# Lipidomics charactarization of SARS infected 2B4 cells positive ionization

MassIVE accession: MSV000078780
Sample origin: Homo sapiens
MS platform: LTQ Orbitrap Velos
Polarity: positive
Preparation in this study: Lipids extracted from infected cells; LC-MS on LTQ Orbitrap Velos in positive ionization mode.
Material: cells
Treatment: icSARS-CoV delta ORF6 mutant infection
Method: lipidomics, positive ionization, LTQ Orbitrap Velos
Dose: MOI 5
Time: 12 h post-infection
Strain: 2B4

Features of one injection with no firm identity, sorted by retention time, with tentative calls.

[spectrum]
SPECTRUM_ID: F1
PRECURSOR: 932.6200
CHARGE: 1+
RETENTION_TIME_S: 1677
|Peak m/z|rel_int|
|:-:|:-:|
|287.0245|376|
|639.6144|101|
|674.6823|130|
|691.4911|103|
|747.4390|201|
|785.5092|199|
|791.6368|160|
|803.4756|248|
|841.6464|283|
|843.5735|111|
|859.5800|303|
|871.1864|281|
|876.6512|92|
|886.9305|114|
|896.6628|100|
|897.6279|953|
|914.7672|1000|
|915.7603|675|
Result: Ion formula probably C49H91NO13P+. Much of the strong signal is not assigned to this ion.

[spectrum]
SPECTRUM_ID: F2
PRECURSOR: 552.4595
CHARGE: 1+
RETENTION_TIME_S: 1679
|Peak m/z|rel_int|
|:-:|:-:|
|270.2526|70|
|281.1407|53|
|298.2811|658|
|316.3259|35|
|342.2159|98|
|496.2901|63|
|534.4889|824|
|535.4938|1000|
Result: Ion formula probably C33H62NO5+. This scan alone may not settle the call. Much of the strong signal is not assigned to this ion.

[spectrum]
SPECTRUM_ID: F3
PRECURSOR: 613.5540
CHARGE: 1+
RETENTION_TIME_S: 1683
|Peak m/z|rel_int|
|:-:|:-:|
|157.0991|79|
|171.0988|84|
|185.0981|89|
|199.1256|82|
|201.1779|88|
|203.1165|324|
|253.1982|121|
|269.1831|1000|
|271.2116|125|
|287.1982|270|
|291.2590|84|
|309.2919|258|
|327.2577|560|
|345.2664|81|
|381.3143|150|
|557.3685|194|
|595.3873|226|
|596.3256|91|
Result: Ion formula probably C41H73O3+. Another ion of the same compound would help confirm this. Much of the strong signal is not assigned to this ion.

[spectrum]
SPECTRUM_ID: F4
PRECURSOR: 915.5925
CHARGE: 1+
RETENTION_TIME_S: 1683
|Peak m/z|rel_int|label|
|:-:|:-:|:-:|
|297.3174|32||
|371.2973|126||
|655.6375|1000|C45H83O2+|
|897.6128|133||
Result: Probably PI 40:4, C49H87O13P, as [M+H]+. This scan alone may not settle the call.

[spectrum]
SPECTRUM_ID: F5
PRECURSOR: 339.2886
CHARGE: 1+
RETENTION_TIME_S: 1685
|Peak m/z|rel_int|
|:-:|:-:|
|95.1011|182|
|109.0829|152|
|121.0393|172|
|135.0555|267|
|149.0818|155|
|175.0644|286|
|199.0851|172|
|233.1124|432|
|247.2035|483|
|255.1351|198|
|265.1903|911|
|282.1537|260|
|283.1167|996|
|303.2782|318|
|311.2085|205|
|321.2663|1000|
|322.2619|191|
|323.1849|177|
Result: Ion formula probably C21H39O3+. This scan alone may not settle the call. Much of the strong signal is not assigned to this ion.

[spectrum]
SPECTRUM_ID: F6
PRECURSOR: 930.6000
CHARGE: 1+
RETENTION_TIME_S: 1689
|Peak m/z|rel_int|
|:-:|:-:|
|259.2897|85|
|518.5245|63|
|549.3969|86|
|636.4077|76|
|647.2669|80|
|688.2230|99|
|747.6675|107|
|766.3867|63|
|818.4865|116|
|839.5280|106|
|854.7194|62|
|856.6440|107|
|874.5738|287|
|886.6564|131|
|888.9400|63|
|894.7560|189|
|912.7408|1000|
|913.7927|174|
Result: Ion formula probably C49H89NO13P+. Another ion of the same compound would help confirm this. Much of the strong signal is not assigned to this ion.

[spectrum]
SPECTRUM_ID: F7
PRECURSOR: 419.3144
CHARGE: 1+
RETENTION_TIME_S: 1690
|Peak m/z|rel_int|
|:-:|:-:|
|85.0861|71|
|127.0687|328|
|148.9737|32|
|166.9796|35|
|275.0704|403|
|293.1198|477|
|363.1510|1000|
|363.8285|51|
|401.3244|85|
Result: The ion is C26H43O4+. This scan alone may not settle the call. Much of the strong signal is not assigned to this ion.

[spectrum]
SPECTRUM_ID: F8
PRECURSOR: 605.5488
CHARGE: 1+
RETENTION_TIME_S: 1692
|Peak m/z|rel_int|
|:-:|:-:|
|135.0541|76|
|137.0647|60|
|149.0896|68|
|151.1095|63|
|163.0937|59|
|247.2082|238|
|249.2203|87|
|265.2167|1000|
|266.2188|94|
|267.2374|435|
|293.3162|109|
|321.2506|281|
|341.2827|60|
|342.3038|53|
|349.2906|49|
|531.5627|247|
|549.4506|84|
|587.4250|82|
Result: Ion formula probably C39H73O4+.

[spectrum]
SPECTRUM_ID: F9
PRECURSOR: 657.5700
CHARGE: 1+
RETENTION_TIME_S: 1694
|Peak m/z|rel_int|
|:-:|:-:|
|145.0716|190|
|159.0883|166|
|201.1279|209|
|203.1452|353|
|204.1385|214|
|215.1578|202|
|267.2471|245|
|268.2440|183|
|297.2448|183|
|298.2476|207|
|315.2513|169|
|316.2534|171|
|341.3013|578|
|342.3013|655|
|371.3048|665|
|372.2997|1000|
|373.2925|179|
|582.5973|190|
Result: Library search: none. No formula scored well.

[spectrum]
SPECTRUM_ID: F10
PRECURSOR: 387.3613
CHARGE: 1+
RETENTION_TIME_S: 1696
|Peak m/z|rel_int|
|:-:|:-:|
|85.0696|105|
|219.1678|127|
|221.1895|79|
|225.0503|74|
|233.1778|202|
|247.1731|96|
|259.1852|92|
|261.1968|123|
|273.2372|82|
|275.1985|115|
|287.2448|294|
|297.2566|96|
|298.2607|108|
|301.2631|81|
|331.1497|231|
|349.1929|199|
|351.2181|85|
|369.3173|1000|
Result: Ion formula probably C27H47O+. This scan alone may not settle the call. Much of the strong signal is not assigned to this ion.

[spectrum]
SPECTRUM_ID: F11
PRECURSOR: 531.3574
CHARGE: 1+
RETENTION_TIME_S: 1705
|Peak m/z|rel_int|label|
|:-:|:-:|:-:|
|269.1134|36||
|403.2379|127|C24H36O3P+|
|419.2343|60|C24H36O4P+|
|459.3107|140||
|474.4396|34||
|475.2990|1000|C28H44O4P+ loss of C4H8|
|475.9161|45||
|513.3840|36||
Result: Ion formula probably C32H52O4P+. Class: Benzene and substituted derivatives. This scan alone may not settle the call.
Structure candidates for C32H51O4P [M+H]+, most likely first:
  CC(C)(C)c1ccc(OP(OCCCCO)Oc2ccc(C(C)(C)C)cc2C(C)(C)C)c(C(C)(C)C)c1 (in silico), p=10%
  other, p=90%

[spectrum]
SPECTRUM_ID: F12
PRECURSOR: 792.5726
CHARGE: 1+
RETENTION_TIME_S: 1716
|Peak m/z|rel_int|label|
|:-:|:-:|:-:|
|183.9928|255|C7H5O4P+•|
|408.2527|55||
|607.5775|101||
|650.4203|39||
|651.5316|31||
|758.5718|476||
|774.5669|1000|C42H81NO9P+ loss of H2O|
Result: A weak lead: PS 36:0, C42H82NO10P, [M+H]+. This scan alone may not settle the call.

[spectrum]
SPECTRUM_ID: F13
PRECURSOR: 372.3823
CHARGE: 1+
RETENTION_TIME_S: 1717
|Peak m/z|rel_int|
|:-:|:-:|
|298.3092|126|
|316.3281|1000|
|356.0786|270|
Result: The ion is C23H50NO2+. This scan alone may not settle the call. Much of the strong signal is not assigned to this ion.

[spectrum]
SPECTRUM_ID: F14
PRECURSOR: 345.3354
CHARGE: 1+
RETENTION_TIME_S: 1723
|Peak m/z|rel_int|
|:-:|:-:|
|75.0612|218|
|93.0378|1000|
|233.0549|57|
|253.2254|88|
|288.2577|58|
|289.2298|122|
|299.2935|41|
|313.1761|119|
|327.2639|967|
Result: Ion formula probably C21H45O3+. Much of the strong signal is not assigned to this ion.

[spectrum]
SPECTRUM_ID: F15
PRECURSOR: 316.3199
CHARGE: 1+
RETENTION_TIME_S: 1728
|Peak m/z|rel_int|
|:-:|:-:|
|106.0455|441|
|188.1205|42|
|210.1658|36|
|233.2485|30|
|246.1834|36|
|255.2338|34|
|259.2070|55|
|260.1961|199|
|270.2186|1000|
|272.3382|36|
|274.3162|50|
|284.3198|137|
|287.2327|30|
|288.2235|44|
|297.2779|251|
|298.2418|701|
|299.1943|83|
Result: Ion formula probably C19H42NO2+.
